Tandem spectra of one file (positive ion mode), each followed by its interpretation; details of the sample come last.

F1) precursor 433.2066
- +++ >40%: 155.070
- ++ 10-40%: 111.044 [C6H7O2+], 156.073, 173.081, 217.107, 433.206 [C20H33O10+ (precursor)]
- + <10%: 83.050 [C5H7O+], 101.060, 127.075 [C7H11O2+], 129.055 [C6H9O3+], 174.084, 199.096, 218.110, 261.133, 389.180 [C18H29O9+ (loss of C2H4O)], 390.183
Call: Tentatively 1,4,7,14,17,20-hexaoxacyclohexacosane-8,13,21,26-tetrone, O=C1CCCCC(=O)OCCOCCOC(=O)CCCCC(=O)OCCOCCO1 (C20H32O10, [M+H]+). Class: Carboxylic acids and derivatives. Elutes at 80 s.
Possible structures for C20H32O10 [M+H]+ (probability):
- 1,4,7,14,17,20-hexaoxacyclohexacosane-8,13,21,26-tetrone, O=C1CCCCC(=O)OCCOCCOC(=O)CCCCC(=O)OCCOCCO1, p=0.67
- something else, p=0.33

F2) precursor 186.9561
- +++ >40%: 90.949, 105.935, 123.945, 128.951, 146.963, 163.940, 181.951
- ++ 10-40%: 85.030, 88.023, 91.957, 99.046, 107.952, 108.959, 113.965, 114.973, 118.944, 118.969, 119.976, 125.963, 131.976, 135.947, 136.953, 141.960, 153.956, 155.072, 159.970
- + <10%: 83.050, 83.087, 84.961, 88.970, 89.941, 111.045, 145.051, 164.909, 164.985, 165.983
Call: Reads as inorganic or metal-containing ion. Elutes at 84 s.

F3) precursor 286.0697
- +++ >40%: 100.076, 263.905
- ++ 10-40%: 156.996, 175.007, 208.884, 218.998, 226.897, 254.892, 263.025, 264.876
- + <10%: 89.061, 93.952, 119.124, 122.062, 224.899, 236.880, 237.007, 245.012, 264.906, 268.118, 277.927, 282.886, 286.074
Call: Reads as inorganic or metal-containing ion. This scan alone may not settle the call. Elutes at 85 s.

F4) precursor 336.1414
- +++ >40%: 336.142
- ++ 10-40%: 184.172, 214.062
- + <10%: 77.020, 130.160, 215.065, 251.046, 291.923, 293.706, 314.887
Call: Tentative composition C16H19N5NaO2+. This scan alone may not settle the call. Elutes at 87 s.

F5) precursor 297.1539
- +++ >40%: 89.060 [C4H9O2+], 103.039 [C4H7O3+ (loss of C8H18O5)], 103.076 [C5H11O2+ (loss of C7H14O6)], 133.086, 149.073
- ++ 10-40%: 87.045 [C4H7O2+], 100.077, 107.072 [C4H11O3+ (loss of C8H14O5)], 123.093, 147.103 [C7H15O3+ (loss of C5H10O5)], 192.077, 193.097
- + <10%: 90.065, 101.061 [C5H9O2+ (loss of C7H16O6)], 107.065, 108.074, 131.072 [C6H11O3+ (loss of C6H14O5)], 151.087, 151.097 [C6H15O4+ (loss of C6H10O4)], 163.098 [C7H15O4+ (loss of C5H10O4)], 191.093 [C8H15O5+ (loss of C4H10O3)], 204.080, 219.078, 236.104, 237.126, 239.152 [C10H23O6+ (loss of C2H2O2)], 252.887, 253.166 [C11H25O6+ (loss of CO2)]
Call: C12H25O8+; most likely C12H24O8 as [M+H]+. No structure assigned. Elutes at 87 s.

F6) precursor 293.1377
- +++ >40%: 293.137 [C15H18N4NaO+ (precursor)]
- ++ 10-40%: 114.055
- + <10%: 84.936, 84.961, 87.045, 88.077 [C4H10NO+], 103.040, 112.952, 142.088, 149.072 [C8H9N2O+ (loss of C7H9N2Na)], 159.054, 242.893, 243.893, 276.104
Call: C15H18N4NaO+; most likely C15H18N4O as [M+Na]+. No structure assigned. This ion alone may not settle the call. Elutes at 89 s.

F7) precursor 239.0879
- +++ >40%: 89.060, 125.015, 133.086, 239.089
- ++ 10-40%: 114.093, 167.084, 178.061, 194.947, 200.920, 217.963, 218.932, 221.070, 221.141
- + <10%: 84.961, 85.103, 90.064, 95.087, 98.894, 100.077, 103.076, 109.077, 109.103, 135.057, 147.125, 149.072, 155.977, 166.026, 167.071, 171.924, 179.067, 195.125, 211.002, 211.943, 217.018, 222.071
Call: Ion formula C10H16NaO5+; adduct and structure open. This ion alone may not settle the call. Elutes at 90 s.

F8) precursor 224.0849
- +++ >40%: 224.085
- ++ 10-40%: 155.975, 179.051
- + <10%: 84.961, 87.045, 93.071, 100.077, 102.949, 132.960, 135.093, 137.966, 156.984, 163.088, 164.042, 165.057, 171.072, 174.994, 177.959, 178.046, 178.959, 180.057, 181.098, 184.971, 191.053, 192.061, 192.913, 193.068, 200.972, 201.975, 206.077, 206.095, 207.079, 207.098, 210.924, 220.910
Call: Probably not a sample metabolite as such: calcium adduct ion, CaC8H21O2Cl+. Elutes at 90 s.

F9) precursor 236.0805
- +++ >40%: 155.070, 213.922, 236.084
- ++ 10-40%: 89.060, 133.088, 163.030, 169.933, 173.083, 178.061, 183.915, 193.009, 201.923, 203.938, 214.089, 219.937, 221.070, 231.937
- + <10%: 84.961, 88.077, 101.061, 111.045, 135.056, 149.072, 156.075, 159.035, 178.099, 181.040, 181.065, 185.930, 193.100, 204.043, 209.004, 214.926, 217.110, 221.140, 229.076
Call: By mass alone: 89.060 C4H9O2+, 88.077 C4H10NO+. Often a marker: 89.060 (polyethylene glycol unit); isomers are possible. Elutes at 91 s.

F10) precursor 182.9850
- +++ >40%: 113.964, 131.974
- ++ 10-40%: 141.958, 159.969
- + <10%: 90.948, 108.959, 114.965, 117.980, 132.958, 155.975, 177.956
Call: Reads as inorganic or metal-containing ion. Elutes at 91 s.

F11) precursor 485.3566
- +++ >40%: 102.092 [C5H12NO+], 485.358 [C26H49N2O6+ (precursor)]
- ++ 10-40%: 302.201
- + <10%: 92.885, 123.118 [C9H15+], 128.108 [C7H14NO+], 257.143, 423.806
Call: Likely CC1(C)CC(OC(=O)CCC(=O)OC2CC(C)(C)N(CCO)C(C)(C)C2)CC(C)(C)N1CCO (C26H48N2O6, [M+H]+). Class: Piperidines. Elutes at 92 s.
Possible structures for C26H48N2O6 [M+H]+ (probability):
- CC1(C)CC(OC(=O)CCC(=O)OC2CC(C)(C)N(CCO)C(C)(C)C2)CC(C)(C)N1CCO, p=0.71
- CCON1C(C)(C)CC(OC(=O)CCC(=O)OC2CC(C)(C)N(OCC)C(C)(C)C2)CC1(C)C, p=0.04
- something else, p=0.25

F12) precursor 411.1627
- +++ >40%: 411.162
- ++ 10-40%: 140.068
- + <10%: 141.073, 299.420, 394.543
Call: Ion formula C18H28NaO9+; adduct and structure open. This ion alone may not settle the call. Elutes at 93 s.

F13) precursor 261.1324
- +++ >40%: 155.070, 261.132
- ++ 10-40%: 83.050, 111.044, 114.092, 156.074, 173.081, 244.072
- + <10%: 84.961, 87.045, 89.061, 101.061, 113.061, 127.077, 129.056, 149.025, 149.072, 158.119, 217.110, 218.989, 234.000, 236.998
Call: Probably not a sample metabolite as such: magnesium adduct ion, MgC12H19N3O2+. Elutes at 95 s.

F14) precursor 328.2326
- +++ >40%: 89.060 [C4H9O2+], 133.086, 283.175 [C12H27O7+ (loss of C2H7N)]
- ++ 10-40%: 177.112 [C8H17O4+ (loss of C6H17NO3)], 284.178
- + <10%: 87.045 [C4H7O2+], 90.064, 103.040 [C4H7O3+], 103.076, 107.072, 123.093, 134.090, 135.093, 137.109, 149.073, 154.041, 195.125, 239.151, 263.908, 283.146, 306.892
Call: Tentatively CCOCCOCCOCCOCCOCCOCCO (C14H30O7, [M+NH4]+). Class: Organooxygen compounds. Elutes at 95 s.
Possible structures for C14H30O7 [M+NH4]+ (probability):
- CCOCCOCCOCCOCCOCCOCCO, p=0.61
- something else, p=0.39

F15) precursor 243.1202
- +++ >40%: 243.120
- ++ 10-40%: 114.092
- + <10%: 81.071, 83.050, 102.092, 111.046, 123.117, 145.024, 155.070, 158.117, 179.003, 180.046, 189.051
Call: Ion formula C10H20NaO5+; adduct and structure open. This ion alone may not settle the call. Elutes at 97 s.

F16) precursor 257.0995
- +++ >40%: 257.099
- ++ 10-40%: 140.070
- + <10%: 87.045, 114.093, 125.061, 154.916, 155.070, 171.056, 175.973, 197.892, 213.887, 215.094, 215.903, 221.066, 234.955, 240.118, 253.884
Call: Ion formula C10H18NaO6+; adduct and structure open. This ion alone may not settle the call. Elutes at 97 s.

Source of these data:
Sample origin: Homo sapiens
Instrument: Q Exactive
Study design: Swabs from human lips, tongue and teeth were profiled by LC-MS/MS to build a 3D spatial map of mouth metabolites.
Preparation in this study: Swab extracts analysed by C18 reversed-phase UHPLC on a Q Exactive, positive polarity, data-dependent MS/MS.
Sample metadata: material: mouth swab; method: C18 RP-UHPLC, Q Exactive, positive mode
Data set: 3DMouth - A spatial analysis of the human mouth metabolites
Tags: Human, Swab, Mouth, Teeth
Repository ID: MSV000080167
